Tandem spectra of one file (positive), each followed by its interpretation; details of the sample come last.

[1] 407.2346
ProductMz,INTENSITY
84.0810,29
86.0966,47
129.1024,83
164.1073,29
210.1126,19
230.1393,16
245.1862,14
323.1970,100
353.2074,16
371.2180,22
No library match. No formula scored well. Low-mass fragments fit 164.1073 C10H14NO+, 129.1024 C6H13N2O+, 86.0966 C5H12N+, 84.0810 C5H10N+. Commonly read as 86.0966 (leucine or isoleucine immonium), 84.0810 (lysine or pipecolate immonium), though other structures fit. RT = 2.5 min

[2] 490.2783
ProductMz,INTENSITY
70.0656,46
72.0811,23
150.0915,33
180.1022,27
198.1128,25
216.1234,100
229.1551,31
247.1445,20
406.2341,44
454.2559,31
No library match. No formula scored well. Mass differences fit 2 H2O to 454.2559. Low-mass fragments fit 150.0915 C9H12NO+, 72.0811 C4H10N+, 70.0656 C4H8N+. Commonly read as 70.0656 (proline immonium), though other structures fit. RT = 2.5 min

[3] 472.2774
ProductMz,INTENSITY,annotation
70.0655,100,C4H8N+
72.0811,12,C4H10N+
86.0967,17,C5H12N+
127.0867,14,C6H11N2O+
155.0816,19,C7H11N2O2+
169.1338,79,C9H17N2O+
197.1286,26,C10H17N2O2+
302.1715,23,C13H24N3O5+
339.2399,18,C17H31N4O3+
367.2348,10,C18H31N4O4+
Tentative composition C21H38N5O7+. The call may need more than this one scan. Estimated probability 0.61. RT = 2.5 min

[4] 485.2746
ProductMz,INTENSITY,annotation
70.0655,85,C4H8N+
72.0811,23,C4H10N+
127.0867,14,C6H11N2O+
129.1023,19,C6H13N2O+
155.0816,89,C7H11N2O2+
157.0973,9,C7H13N2O2+
175.1079,13,C7H15N2O3+
226.1556,6,C11H20N3O2+
254.1502,30,C12H20N3O3+
329.1823,100,C14H25N4O5+
Tentative composition C21H37N6O7+. This scan alone may not settle the call. Estimated probability 0.68. RT = 2.6 min

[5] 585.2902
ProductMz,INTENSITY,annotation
70.0655,78,C4H8N+
86.0600,21,C4H8NO+
127.0871,11,C6H11N2O+
143.0818,8,C6H11N2O2+
155.0819,15,C7H11N2O2+
171.0766,22,C7H11N2O3+
182.0815,7,C9H12NO3+
229.1550,100,C11H21N2O3+
293.1139,8,
399.2247,47,C18H31N4O6+
Tentative composition C25H41N6O10+. Estimated probability 0.59. RT = 2.6 min

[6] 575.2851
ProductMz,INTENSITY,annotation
70.0655,100,C4H8N+
86.0965,10,C5H12N+
98.0601,5,C5H8NO+
115.0867,5,C5H11N2O+
120.0809,28,C8H10N+
217.1340,29,C13H17N2O+
226.1198,10,C10H16N3O3+
245.1287,12,C14H17N2O2+
331.1612,11,C13H23N4O6+
428.2163,8,
Likely NC(=O)CCC(NC(=O)C1CCCN1C(=O)C1CCCN1C(=O)C(N)Cc1ccccc1)C(=O)NC(CO)C(=O)O or a close isomer (C27H38N6O8, [M+H]+). Class: Polypeptides. Estimated probability 0.73. RT = 2.6 min.
Chance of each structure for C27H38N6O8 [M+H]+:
NC(=O)CCC(NC(=O)C1CCCN1C(=O)C1CCCN1C(=O)C(N)Cc1ccccc1)C(=O)NC(CO)C(=O)O (0.73)
not listed (0.27)

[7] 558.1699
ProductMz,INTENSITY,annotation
70.0655,29,C4H8N+
74.0604,12,C3H8NO+
120.0809,100,C8H10N+
122.0271,36,C3H8NO2S+
146.0968,15,C10H12N+
195.0261,13,
221.1289,33,C12H17N2O2+
240.0979,23,C10H14N3O4+
258.1091,15,
269.0959,19,
Ion C22H32N5O8S2+, likely [M+H]+ of C22H31N5O8S2; structure open. Estimated probability 0.78. RT = 2.6 min.
Chance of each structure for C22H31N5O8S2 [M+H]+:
CC(O)C1NC(=O)C(CO)NC(=O)C(N)CSSCC(C(=O)O)NC(=O)C(Cc2ccccc2)NC1=O (in silico) (0.10)
not listed (0.90)

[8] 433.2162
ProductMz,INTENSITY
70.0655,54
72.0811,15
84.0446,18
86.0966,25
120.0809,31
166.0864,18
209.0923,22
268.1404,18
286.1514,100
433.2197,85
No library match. No formula scored well. Low-mass fragments fit 120.0809 C8H10N+, 86.0966 C5H12N+, 84.0446 C4H6NO+, 72.0811 C4H10N+, 70.0655 C4H8N+. Commonly read as 120.0809 (phenylalanine immonium), 86.0966 (leucine or isoleucine immonium), 84.0446 (glutamate or glutamine fragment), though other structures fit. RT = 2.6 min

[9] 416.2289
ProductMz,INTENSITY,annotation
86.0966,71,C5H12N+
110.0714,100,C5H8N3+
143.1180,11,C7H15N2O+
156.0771,9,C6H10N3O2+
166.0613,50,C7H8N3O2+
223.1555,15,C11H19N4O+
234.1239,30,C12H16N3O2+
251.1505,55,C12H19N4O2+
285.1341,9,C15H17N4O2+
303.1455,28,C15H19N4O3+
Tentatively CCC(C)C(N)C(=O)NC(Cc1cnc[nH]1)C(=O)NC(Cc1ccccc1)C(=O)O or a related isomer (C21H29N5O4, [M+H]+). Estimated probability 0.52. RT = 2.6 min.
Chance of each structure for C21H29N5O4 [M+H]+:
CCC(C)C(N)C(=O)NC(Cc1cnc[nH]1)C(=O)NC(Cc1ccccc1)C(=O)O (0.19)
CC(C)CC(N)C(=O)NC(Cc1cnc[nH]1)C(=O)NC(Cc1ccccc1)C(=O)O (0.04)
not listed (0.77)

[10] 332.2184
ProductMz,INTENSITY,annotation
72.0811,100,C4H10N+
74.0603,38,C3H8NO+
86.0966,19,C5H12N+
128.1071,49,C7H14NO+
132.1020,17,C6H14NO2+
138.0914,8,C8H12NO+
173.1286,76,C8H17N2O2+
187.1442,10,C9H19N2O2+
201.1235,67,C9H17N2O3+
233.1498,51,C10H21N2O4+ (loss of C5H9NO)
Ion C15H30N3O5+, likely [M+H]+ of C15H29N3O5; structure open. Estimated probability 1.00. RT = 2.6 min.
Chance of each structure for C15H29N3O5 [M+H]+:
Val-Thr-Leu, CC(C)CC(NC(=O)C(NC(=O)C(N)C(C)C)C(C)O)C(=O)O (0.16)
Val-Thr-Ile, CCC(C)C(NC(=O)C(NC(=O)C(N)C(C)C)C(C)O)C(=O)O (0.06)
not listed (0.78)

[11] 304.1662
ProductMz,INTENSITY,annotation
72.0812,12,C4H10N+
116.0707,9,C5H10NO2+
130.0652,18,C9H8N+
132.0809,31,C9H10N+
144.0809,41,C10H10N+
159.0919,100,C10H11N2+
170.0602,23,C11H8NO+
259.1443,6,C15H19N2O2+ (loss of CH3NO)
287.1393,58,C16H19N2O3+ (loss of NH3)
304.1661,6,precursor
Likely tryptophylvaline, CC(C)C(NC(=O)C(N)Cc1c[nH]c2ccccc12)C(=O)O or a close isomer (C16H21N3O3, [M+H]+). Estimated probability 0.75. RT = 2.6 min.
Chance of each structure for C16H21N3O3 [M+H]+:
tryptophylvaline, CC(C)C(NC(=O)C(N)Cc1c[nH]c2ccccc12)C(=O)O (0.75)
not listed (0.25)

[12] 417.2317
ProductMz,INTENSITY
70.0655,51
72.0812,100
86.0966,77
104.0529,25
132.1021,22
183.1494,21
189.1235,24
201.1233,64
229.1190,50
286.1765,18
Tentative composition C21H30N5O4+. The selected precursor is its M+1 isotope peak. Estimated probability 0.51. RT = 2.6 min

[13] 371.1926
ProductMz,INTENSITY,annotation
70.0655,8,C4H8N+
84.0446,28,C4H6NO+
86.0966,25,C5H12N+
101.0711,14,C4H9N2O+
102.0551,9,C4H8NO2+
129.0660,5,C5H9N2O2+
130.0500,76,C5H8NO3+
147.0765,100,C5H11N2O3+
197.1286,27,C10H17N2O2+
225.1240,4,
Ion C16H27N4O6+, likely [M+H]+ of C16H26N4O6; structure open. Class: Carboxylic acids and derivatives. Estimated probability 0.81. RT = 2.7 min.
Chance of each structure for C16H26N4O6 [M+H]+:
CC(C)CC(NC(=O)C1CCC(=O)N1)C(=O)NC(CCC(N)=O)C(=O)O (in silico) (0.07)
CCC(C)C(NC(=O)C1CCC(=O)N1)C(=O)NC(CCC(N)=O)C(=O)O (in silico) (0.05)
not listed (0.88)

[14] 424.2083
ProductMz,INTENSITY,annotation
70.0655,5,C4H8N+
86.0966,100,C5H12N+
102.0551,7,C4H8NO2+
136.0759,9,C8H10NO+
165.0548,5,C9H9O3+
182.0816,9,C9H12NO3+
215.1394,38,C10H19N2O3+
243.1342,27,C11H19N2O4+
247.1080,7,C13H15N2O3+
293.1129,10,C14H17N2O5+
Tentatively Glu-Leu-Tyr, CC(C)CC(NC(=O)C(N)CCC(=O)O)C(=O)NC(Cc1ccc(O)cc1)C(=O)O or a related isomer (C20H29N3O7, [M+H]+). Estimated probability 0.52. RT = 2.7 min.
Chance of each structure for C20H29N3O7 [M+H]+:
Glu-Leu-Tyr, CC(C)CC(NC(=O)C(N)CCC(=O)O)C(=O)NC(Cc1ccc(O)cc1)C(=O)O (0.07)
Leu-Glu-Tyr, CC(C)CC(N)C(=O)NC(CCC(=O)O)C(=O)NC(Cc1ccc(O)cc1)C(=O)O (0.05)
Glu-Ile-Tyr, CCC(C)C(NC(=O)C(N)CCC(=O)O)C(=O)NC(Cc1ccc(O)cc1)C(=O)O (0.04)
Ile-Glu-Tyr, CCC(C)C(N)C(=O)NC(CCC(=O)O)C(=O)NC(Cc1ccc(O)cc1)C(=O)O (0.03)
not listed (0.81)

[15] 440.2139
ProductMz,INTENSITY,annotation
70.0655,100,C4H8N+
86.0966,2,
169.1338,29,C9H17N2O+
173.0920,2,
183.0773,4,
197.1288,4,
266.1140,20,C12H16N3O4+
272.1606,5,C12H22N3O4+
337.1873,32,C16H25N4O4+
365.1817,4,
Ion C19H30N5O7+, likely [M+H]+ of C19H29N5O7; structure open. Class: Polypeptides. This scan alone may not settle the call. Estimated probability 0.83. RT = 2.7 min.
Chance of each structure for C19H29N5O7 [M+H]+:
CC(C)C(NC(=O)C1CCCN1C(=O)CNC(=O)C1CCC(=O)N1)C(=O)NCC(=O)O (in silico) (0.18)
not listed (0.82)

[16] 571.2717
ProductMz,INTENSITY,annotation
55.0548,3,
70.0656,48,C4H8N+
72.0812,53,C4H10N+
74.0604,6,C3H8NO+
185.0560,6,C7H9N2O4+
187.1080,100,C8H15N2O3+
240.0982,5,C10H14N3O4+
268.0932,25,C11H14N3O5+
286.1038,12,C11H16N3O6+
367.1618,9,
Tentative composition C24H39N6O10+. Estimated probability 0.64. RT = 2.7 min

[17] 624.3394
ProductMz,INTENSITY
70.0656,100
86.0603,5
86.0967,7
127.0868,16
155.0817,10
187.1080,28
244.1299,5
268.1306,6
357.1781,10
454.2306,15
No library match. No formula scored well. Low-mass fragments fit 155.0817 C7H11N2O2+, 127.0868 C6H11N2O+, 86.0967 C5H12N+, 70.0656 C4H8N+. Commonly read as 70.0656 (proline immonium), though other structures fit. RT = 2.7 min

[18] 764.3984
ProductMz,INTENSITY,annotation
70.0655,100,C4H8N+
86.0605,12,C4H8NO+
127.0867,79,C6H11N2O+
155.0817,52,C7H11N2O2+
169.1344,15,C9H17N2O+
203.1037,6,
212.1048,8,
252.1359,8,
260.1248,13,
323.2074,6,
Tentative composition C34H54N9O11+. Estimated probability 0.58. RT = 2.8 min

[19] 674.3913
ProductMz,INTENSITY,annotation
70.0655,96,C4H8N+
84.0810,100,C5H10N+
116.0707,27,C5H10NO2+
129.1023,31,C6H13N2O+
136.0759,18,C8H10NO+
183.1501,23,C10H19N2O+
233.1287,90,C13H17N2O2+
261.1240,50,C14H17N2O3+
281.1984,16,C14H25N4O2+
299.2076,11,C14H27N4O3+
Tentative composition C33H52N7O8+. Estimated probability 0.71. RT = 2.8 min.
Chance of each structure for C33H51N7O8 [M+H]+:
CC(NC(=O)C(N)CCCCN)C(=O)NC(C(=O)N1CCCC1C(=O)NC(Cc1ccc(O)cc1)C(=O)N1CCCC1C(=O)O)C(C)C (in silico) (0.13)
not listed (0.87)

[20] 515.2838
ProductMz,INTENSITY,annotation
70.0655,72,C4H8N+
74.0604,7,C3H8NO+
86.0966,6,C5H12N+
101.0711,8,C4H9N2O+
127.0867,26,C6H11N2O+
155.0816,21,C7H11N2O2+
229.1551,100,C11H21N2O3+
269.1251,9,C11H17N4O4+
286.1765,19,C13H24N3O4+
387.2238,6,C17H31N4O6+
Tentative composition C22H39N6O8+. Estimated probability 0.74. RT = 2.8 min

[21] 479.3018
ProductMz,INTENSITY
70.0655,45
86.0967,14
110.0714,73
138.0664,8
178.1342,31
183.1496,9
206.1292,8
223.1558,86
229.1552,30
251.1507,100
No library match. No formula scored well. Low-mass fragments fit 138.0664 C6H8N3O+, 110.0714 C5H8N3+, 86.0967 C5H12N+, 70.0655 C4H8N+. Commonly read as 110.0714 (histidine immonium), 70.0655 (proline immonium), though other structures fit. RT = 2.8 min

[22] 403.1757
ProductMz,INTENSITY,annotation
70.0656,56,C4H8N+
72.0812,14,C4H10N+
86.0966,47,C5H12N+
129.1024,17,C6H13N2O+
136.0761,11,C8H10NO+
187.1442,17,C9H19N2O2+
213.0872,17,C9H13N2O4+
272.1357,100,C10H18N5O4+
375.1823,22,C14H27N6O4S+ (loss of CO)
403.1756,27,precursor
Tentative composition C15H27N6O5S+. Estimated probability 0.64. RT = 2.8 min.
Chance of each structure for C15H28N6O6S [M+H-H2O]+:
Arg-Asp-Met, CSCCC(NC(=O)C(CC(=O)O)NC(=O)C(N)CCCN=C(N)N)C(=O)O (0.47)
not listed (0.53)

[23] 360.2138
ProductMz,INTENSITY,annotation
72.0811,100,C4H10N+
86.0966,21,C5H12N+
102.0551,18,C4H8NO2+
132.1020,11,C6H14NO2+
183.1130,7,C9H15N2O2+
197.1286,13,C10H17N2O2+
201.1235,64,C9H17N2O3+
215.1393,6,C10H19N2O3+
229.1186,52,C10H17N2O4+
243.1342,28,C11H19N2O4+
Ion C16H30N3O6+, likely [M+H]+ of C16H29N3O6; structure open. Estimated probability 0.96. RT = 2.8 min.
Chance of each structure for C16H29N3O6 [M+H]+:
Val-Glu-Ile, CCC(C)C(NC(=O)C(CCC(=O)O)NC(=O)C(N)C(C)C)C(=O)O (0.07)
Glu-Val-Ile, CCC(C)C(NC(=O)C(NC(=O)C(N)CCC(=O)O)C(C)C)C(=O)O (0.03)
not listed (0.90)

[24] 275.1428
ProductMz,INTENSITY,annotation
70.0655,6,C4H8N+
72.0811,8,C4H10N+
79.0215,28,C2H7OS+
86.0966,3,
107.0493,23,C7H7O+
120.0811,4,
169.0498,3,
169.1338,6,C9H17N2O+
197.1287,100,C10H17N2O2+ (loss of C2H6OS)
Tentative composition C12H23N2O3S+. The call may need more than this one scan. Estimated probability 0.71. RT = 2.8 min.
Chance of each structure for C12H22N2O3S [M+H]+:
CCCCCCC1NC(C(=O)NCC(=O)O)CS1 (in silico) (0.12)
not listed (0.88)

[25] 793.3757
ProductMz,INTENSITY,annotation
60.0565,5,
65.0454,5,
70.0655,100,C4H8N+
101.0708,5,C4H9N2O+
104.0532,9,C4H10NS+
112.0875,12,C5H10N3+
140.0825,12,C6H10N3O+
212.1553,6,
229.1557,30,C11H21N2O3+
232.1186,10,
Tentative composition C32H57N8O13S+. Estimated probability 0.84. RT = 2.8 min

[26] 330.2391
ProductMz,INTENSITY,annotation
69.0702,3,
70.0655,4,C4H8N+
72.0811,36,C4H10N+
86.0966,100,C5H12N+
118.0863,3,
185.1650,79,C10H21N2O+
213.1599,34,C11H21N2O2+
217.1550,10,C10H21N2O3+
Ion C16H32N3O4+, likely [M+H]+ of C16H31N3O4; structure open. Estimated probability 0.99. RT = 2.9 min.
Chance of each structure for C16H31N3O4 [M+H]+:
Leu-Val-Val, CC(C)CC(N)C(=O)NC(C(=O)NC(C(=O)O)C(C)C)C(C)C (0.11)
Ile-Val-Val, CCC(C)C(N)C(=O)NC(C(=O)NC(C(=O)O)C(C)C)C(C)C (0.05)
Val-Ile-Val, CCC(C)C(NC(=O)C(N)C(C)C)C(=O)NC(C(=O)O)C(C)C (0.05)
Val-Leu-Val, CC(C)CC(NC(=O)C(N)C(C)C)C(=O)NC(C(=O)O)C(C)C (0.03)
not listed (0.76)

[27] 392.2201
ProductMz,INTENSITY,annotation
70.0656,100,C4H8N+
86.0967,27,C5H12N+
116.0708,10,C5H10NO2+
120.0808,3,
136.0759,9,C8H10NO+
183.1495,74,C10H19N2O+
211.1443,23,C11H19N2O2+
249.1601,5,C14H21N2O2+
295.1656,4,
392.2200,4,precursor
Tentatively Pro-Leu-Tyr, CC(C)CC(NC(=O)C1CCCN1)C(=O)NC(Cc1ccc(O)cc1)C(=O)O or a related isomer (C20H29N3O5, [M+H]+). Estimated probability 0.52. RT = 2.9 min.
Chance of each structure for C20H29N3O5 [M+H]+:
Pro-Ile-Tyr, CCC(C)C(NC(=O)C1CCCN1)C(=O)NC(Cc1ccc(O)cc1)C(=O)O (0.25)
Pro-Leu-Tyr, CC(C)CC(NC(=O)C1CCCN1)C(=O)NC(Cc1ccc(O)cc1)C(=O)O (0.06)
not listed (0.69)

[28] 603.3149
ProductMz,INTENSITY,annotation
70.0655,78,C4H8N+
72.0811,8,C4H10N+
130.0500,10,C5H8NO3+
136.0759,27,C8H10NO+
147.0765,39,C5H11N2O3+
169.1337,22,C9H17N2O+
197.1286,20,C10H17N2O2+
227.1030,9,C10H15N2O4+
233.1287,9,C13H17N2O2+
244.1295,100,C10H18N3O4+
Likely CC(C)C(N)C(=O)N1CCCC1C(=O)NC(Cc1ccc(O)cc1)C(=O)N1CCCC1C(=O)NC(CCC(N)=O)C(=O)O or a close isomer (C29H42N6O8, [M+H]+). Estimated probability 0.79. RT = 3.0 min.
Chance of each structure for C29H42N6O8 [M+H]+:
CC(C)C(N)C(=O)N1CCCC1C(=O)NC(Cc1ccc(O)cc1)C(=O)N1CCCC1C(=O)NC(CCC(N)=O)C(=O)O (0.79)
not listed (0.21)

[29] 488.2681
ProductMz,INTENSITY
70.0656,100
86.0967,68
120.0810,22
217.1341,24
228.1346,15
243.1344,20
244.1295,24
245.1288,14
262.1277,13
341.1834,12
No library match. No formula scored well. Low-mass fragments fit 120.0810 C8H10N+, 86.0967 C5H12N+, 70.0656 C4H8N+. Commonly read as 120.0810 (phenylalanine immonium), 86.0967 (leucine or isoleucine immonium), 70.0656 (proline immonium), though other structures fit. RT = 3.0 min

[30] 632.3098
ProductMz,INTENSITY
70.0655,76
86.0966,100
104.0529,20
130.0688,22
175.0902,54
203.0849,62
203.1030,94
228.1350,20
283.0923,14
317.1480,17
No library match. No formula scored well. Low-mass fragments fit 86.0966 C5H12N+, 70.0655 C4H8N+. Commonly read as 86.0966 (leucine or isoleucine immonium), 70.0655 (proline immonium), though other structures fit. RT = 3.0 min

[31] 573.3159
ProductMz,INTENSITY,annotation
70.0655,100,C4H8N+
112.0871,42,C5H10N3+
116.0709,12,C5H10NO2+
127.0868,25,C6H11N2O+
155.0817,32,C7H11N2O2+
157.1087,22,C6H13N4O+
169.1087,65,C7H13N4O+
197.1037,28,C8H13N4O2+
217.1342,18,C13H17N2O+
573.3155,28,precursor
Tentatively NC(N)=NCCCC(N)C(=O)NCC(=O)N1CCCC1C(=O)NC(Cc1ccccc1)C(=O)N1CCCC1C(=O)O or a related isomer (C27H40N8O6, [M+H]+). Class: Polypeptides. Estimated probability 0.52. RT = 3.0 min.
Chance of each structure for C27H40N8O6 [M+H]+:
NC(N)=NCCCC(N)C(=O)NCC(=O)N1CCCC1C(=O)NC(Cc1ccccc1)C(=O)N1CCCC1C(=O)O (0.14)
not listed (0.86)

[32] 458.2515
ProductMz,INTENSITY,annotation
70.0656,100,C4H8N+
86.0967,15,C5H12N+
112.0871,29,C5H10N3+
127.0868,18,C6H11N2O+
155.0816,19,C7H11N2O2+
157.1087,19,C6H13N4O+
169.1087,37,C7H13N4O+
197.1034,26,C8H13N4O2+
430.2569,55,C21H32N7O3+ (loss of CO)
458.2516,47,precursor
Tentative composition C22H32N7O4+. Estimated probability 0.80. RT = 3.0 min.
Chance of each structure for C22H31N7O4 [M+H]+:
N=C(N)NCCCC1NC(=O)CNC(=O)C2CCCN2C(=O)C(Cc2ccccc2)NC1=O (in silico) (0.08)
N=C(N)NCCCC1NC(=O)C(Cc2ccccc2)NC(=O)C2CCCN2C(=O)CNC1=O (in silico) (0.04)
not listed (0.88)

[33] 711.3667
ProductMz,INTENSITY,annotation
70.0655,100,C4H8N+
86.0603,6,C4H8NO+
127.0868,11,C6H11N2O+
155.0816,9,C7H11N2O2+
171.0764,9,C7H11N2O3+
183.1497,11,C10H19N2O+
211.1447,5,C11H19N2O2+
268.1298,6,
286.1765,8,C13H24N3O4+
553.2969,4,
Ion C31H51N8O11+, likely [M+H]+ of C31H50N8O11; structure open. Estimated probability 0.86. RT = 3.0 min

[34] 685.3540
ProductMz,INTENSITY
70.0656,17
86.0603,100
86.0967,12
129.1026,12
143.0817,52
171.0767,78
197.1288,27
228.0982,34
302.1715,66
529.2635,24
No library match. No formula scored well. Low-mass fragments fit 171.0767 C7H11N2O3+, 143.0817 C6H11N2O2+, 129.1026 C6H13N2O+, 86.0967 C5H12N+, 86.0603 C4H8NO+, 70.0656 C4H8N+. Commonly read as 70.0656 (proline immonium), though other structures fit. RT = 3.0 min

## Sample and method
Instrument: Q Exactive
Preparation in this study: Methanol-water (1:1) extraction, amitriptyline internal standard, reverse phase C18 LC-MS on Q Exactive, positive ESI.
Medium: diluted BHI
Run type: medium control
Method: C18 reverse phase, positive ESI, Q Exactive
Setting: anaerobic
Time: 6 h
Treatment: phloretin
Extract: methanol-water (1:1)
Title: Bacteroides thetaiotaomicron
Repository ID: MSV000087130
